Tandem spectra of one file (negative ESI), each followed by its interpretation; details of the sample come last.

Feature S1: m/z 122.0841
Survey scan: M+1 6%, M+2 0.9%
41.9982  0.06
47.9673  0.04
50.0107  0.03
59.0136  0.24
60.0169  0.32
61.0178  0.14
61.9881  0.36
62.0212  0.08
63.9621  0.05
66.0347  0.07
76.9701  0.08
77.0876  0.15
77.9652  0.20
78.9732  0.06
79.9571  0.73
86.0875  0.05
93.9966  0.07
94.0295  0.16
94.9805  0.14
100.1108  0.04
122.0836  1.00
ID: Low-mass fragments fit 66.0347 C4H4N-. No confident formula. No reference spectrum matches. It comes off at 343 s. Collision energy 35.

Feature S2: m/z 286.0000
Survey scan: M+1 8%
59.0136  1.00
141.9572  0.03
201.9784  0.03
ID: Low-mass fragments fit 59.0136 C2H3O2-. Tentative formulas, best first: C5H10N3O7P2- (score 0.12, explains 82%). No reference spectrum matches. It comes off at 342 s. Collision energy 35.

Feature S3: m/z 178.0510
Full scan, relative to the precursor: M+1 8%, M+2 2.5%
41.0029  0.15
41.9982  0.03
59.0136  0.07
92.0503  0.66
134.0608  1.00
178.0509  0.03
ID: [M-H]- of C9H9NO3; best candidate, uncertain: 4-Acetamidobenzoic acid, CC(=O)Nc1ccc(C(=O)O)cc1. Class: Benzene and substituted derivatives. (p = 0.66). It comes off at 338 s. Collision energy 35.
Chance of each structure for C9H9NO3 [M-H]-: 4-Acetamidobenzoic acid, CC(=O)Nc1ccc(C(=O)O)cc1 (66%) | N-Acetylanthranilic acid, CC(=O)Nc1ccccc1C(=O)O (6%) | other (28%)
Peaks: m/z 178.0509 C9H8NO3- (precursor) | m/z 134.0608 C8H8NO- (loss of CO2) | m/z 92.0503 C6H6N- (loss of C3H2O3) | m/z 59.0136 C2H3O2- (loss of C7H5NO) | m/z 41.0029 C2HO- (loss of C7H7NO2)

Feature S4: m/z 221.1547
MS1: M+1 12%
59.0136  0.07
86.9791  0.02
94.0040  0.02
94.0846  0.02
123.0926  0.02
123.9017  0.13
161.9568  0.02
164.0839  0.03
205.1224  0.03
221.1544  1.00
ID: C14H21O2-; most likely C14H22O2 as [M-H]-. No structure assigned. It comes off at 339 s. Collision energy 35.

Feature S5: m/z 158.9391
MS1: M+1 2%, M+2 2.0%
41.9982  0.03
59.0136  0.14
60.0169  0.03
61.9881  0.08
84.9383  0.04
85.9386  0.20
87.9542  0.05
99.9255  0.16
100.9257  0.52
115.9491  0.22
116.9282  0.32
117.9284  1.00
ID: Likely inorganic or metal-containing ion. (p = 0.80). It comes off at 343 s. Collision energy 35.

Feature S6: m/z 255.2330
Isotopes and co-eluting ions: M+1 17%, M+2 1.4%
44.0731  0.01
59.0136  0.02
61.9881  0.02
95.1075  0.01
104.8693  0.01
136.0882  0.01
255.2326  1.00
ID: Tentative composition C16H31O2-. It comes off at 340 s. Collision energy 35.

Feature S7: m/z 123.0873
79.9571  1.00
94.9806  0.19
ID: Likely inorganic or metal-containing ion. (p = 0.80) The spectrum may be mixed. It comes off at 340 s. Collision energy 35.

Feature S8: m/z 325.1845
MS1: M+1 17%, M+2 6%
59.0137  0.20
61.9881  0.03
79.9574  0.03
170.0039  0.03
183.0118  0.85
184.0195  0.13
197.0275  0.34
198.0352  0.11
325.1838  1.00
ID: Tentatively 4-dodecan-6-ylbenzenesulfonic acid, CCCCCCC(CCCCC)c1ccc(S(=O)(=O)O)cc1 or a related isomer (C18H30O3S, [M-H]-). Class: Benzene and substituted derivatives. (p = 0.52). It comes off at 340 s. Collision energy 35.
Chance of each structure for C18H30O3S [M-H]-: 4-dodecan-3-ylbenzenesulfonic acid, CCCCCCCCCC(CC)c1ccc(S(=O)(=O)O)cc1 (30%) | 4-dodecan-2-ylbenzenesulfonic acid, CCCCCCCCCCC(C)c1ccc(S(=O)(=O)O)cc1 (9%) | 4-dodecan-6-ylbenzenesulfonic acid, CCCCCCC(CCCCC)c1ccc(S(=O)(=O)O)cc1 (3%) | 4-(4,6,8-trimethylnonan-3-yl)benzenesulfonic acid, CCC(c1ccc(S(=O)(=O)O)cc1)C(C)CC(C)CC(C)C (3%) | other (55%)
Peaks: m/z 325.1838 C18H29O3S- (precursor) | m/z 198.0352 C9H10O3S-• | m/z 197.0275 C9H9O3S- (loss of C9H20) | m/z 184.0195 C8H8O3S-• | m/z 183.0118 C8H7O3S- (loss of C10H22) | m/z 59.0137 C2H3O2-

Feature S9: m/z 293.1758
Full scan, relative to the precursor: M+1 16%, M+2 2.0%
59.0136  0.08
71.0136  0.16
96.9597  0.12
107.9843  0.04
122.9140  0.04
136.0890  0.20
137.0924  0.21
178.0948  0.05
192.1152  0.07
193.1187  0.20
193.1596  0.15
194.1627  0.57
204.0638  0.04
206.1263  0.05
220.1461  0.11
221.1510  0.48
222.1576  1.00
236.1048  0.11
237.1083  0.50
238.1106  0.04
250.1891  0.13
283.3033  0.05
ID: Tentative composition C17H25O4-. Much of the strong signal is not assigned to this ion. It comes off at 343 s. Collision energy 35.

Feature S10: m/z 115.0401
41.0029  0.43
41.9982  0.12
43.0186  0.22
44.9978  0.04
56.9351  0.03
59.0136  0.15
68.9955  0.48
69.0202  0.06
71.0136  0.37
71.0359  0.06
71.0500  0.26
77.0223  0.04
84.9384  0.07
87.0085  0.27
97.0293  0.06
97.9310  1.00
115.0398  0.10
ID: The ion is C5H7O3-. (p = 0.98) The spectrum may be mixed. It comes off at 341 s. Collision energy 35.
Peaks: m/z 115.0398 C5H7O3- (precursor) | m/z 97.0293 C5H5O2- (loss of H2O) | m/z 87.0085 C3H3O3- (loss of C2H4) | m/z 71.0500 C4H7O- (loss of CO2) | m/z 71.0136 C3H3O2- (loss of C2H4O) | m/z 59.0136 C2H3O2- (loss of C3H4O) | m/z 43.0186 C2H3O- (loss of C3H4O2) | m/z 41.0029 C2HO- (loss of C3H6O2)

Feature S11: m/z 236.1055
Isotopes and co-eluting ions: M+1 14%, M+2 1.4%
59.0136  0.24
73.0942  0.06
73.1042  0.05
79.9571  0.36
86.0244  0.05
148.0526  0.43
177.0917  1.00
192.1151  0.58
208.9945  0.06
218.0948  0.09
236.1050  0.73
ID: Losses from the precursor: CO2 to 192.1151. Low-mass fragments fit 86.0244 C3H4NO2-, 59.0136 C2H3O2-. Tentative formulas, best first: C9H19NO4P- (score 0.24, explains 72%). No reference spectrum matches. It comes off at 342 s. Collision energy 35.

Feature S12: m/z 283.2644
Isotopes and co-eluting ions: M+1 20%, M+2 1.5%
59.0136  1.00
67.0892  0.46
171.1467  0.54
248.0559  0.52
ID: C18H35O2-; most likely C18H36O2 as [M-H]-. No structure assigned. Much of the strong signal is not assigned to this ion. It comes off at 340 s. Collision energy 35.

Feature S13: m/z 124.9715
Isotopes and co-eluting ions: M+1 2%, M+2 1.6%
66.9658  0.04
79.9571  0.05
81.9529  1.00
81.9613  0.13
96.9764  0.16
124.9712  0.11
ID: Likely inorganic or metal-containing ion. (p = 0.80). It comes off at 341 s. Collision energy 35.

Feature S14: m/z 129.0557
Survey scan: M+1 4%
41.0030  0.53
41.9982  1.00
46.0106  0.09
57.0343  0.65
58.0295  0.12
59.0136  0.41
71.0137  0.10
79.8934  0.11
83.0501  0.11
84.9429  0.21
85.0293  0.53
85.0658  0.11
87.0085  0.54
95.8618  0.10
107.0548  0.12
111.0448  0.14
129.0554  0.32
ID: The ion is C6H9O3-. (p = 1.00). It comes off at 338 s. Collision energy 35.
Peaks: m/z 129.0554 C6H9O3- (precursor) | m/z 111.0448 C6H7O2- (loss of H2O) | m/z 87.0085 C3H3O3- (loss of C3H6) | m/z 85.0658 C5H9O- (loss of CO2) | m/z 85.0293 C4H5O2- (loss of C2H4O) | m/z 83.0501 C5H7O- (loss of CH2O2) | m/z 71.0137 C3H3O2- (loss of C3H6O) | m/z 59.0136 C2H3O2- (loss of C4H6O) | m/z 57.0343 C3H5O- (loss of C3H4O2) | m/z 41.0030 C2HO- (loss of C4H8O2)

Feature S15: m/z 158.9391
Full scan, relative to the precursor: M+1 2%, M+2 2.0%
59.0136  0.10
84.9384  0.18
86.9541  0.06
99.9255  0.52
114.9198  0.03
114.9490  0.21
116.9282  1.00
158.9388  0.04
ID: Likely inorganic or metal-containing ion. (p = 0.80). It comes off at 342 s. Collision energy 35.

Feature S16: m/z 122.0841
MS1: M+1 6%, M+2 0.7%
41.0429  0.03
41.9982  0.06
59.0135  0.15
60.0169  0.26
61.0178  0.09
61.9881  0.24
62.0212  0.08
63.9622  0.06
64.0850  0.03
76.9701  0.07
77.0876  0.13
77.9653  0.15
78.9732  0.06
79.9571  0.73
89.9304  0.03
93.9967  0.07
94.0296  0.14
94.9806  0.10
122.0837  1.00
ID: No confident formula. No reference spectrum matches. It comes off at 338 s. Collision energy 35.

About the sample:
Organism: Homo sapiens
MS platform: Thermo Orbitrap Fusion Lumos Tribrid
Preparation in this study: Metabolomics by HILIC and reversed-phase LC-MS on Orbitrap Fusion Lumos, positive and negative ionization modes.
Treatment: untreated control
Material: CAR-T cells
Health: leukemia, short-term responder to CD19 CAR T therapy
Method: HILIC negative mode
Study: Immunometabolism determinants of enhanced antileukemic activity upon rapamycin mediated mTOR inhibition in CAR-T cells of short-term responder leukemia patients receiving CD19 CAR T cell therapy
